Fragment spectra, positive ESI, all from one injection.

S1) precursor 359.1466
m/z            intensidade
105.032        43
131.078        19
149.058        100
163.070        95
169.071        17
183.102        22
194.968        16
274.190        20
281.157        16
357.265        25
[M+H]+ of C20H22O6; a weak lead is Triethylene glycol dibenzoate, O=C(OCCOCCOCCOC(=O)c1ccccc1)c1ccccc1 or something close to it. Some main peaks are unassigned, so the spectrum may be mixed. tR 5.5 min.

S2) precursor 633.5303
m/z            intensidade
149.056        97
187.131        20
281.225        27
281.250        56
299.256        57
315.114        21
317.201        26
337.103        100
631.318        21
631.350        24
The ion is C36H73O8+. This scan alone may not settle the call. tR 5.5 min.

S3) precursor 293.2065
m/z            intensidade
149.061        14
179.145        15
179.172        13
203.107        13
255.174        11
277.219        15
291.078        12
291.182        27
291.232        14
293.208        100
Best ion formula, uncertain: C18H29O3+. This scan alone may not settle the call. tR 5.5 min.

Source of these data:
Source given for the study: environmental samples
Mass spectrometer: maXis
Treatment: cadaver decomposition
Setting: semi-arid steppe facility
Material: soil swab near human cadaver
Method: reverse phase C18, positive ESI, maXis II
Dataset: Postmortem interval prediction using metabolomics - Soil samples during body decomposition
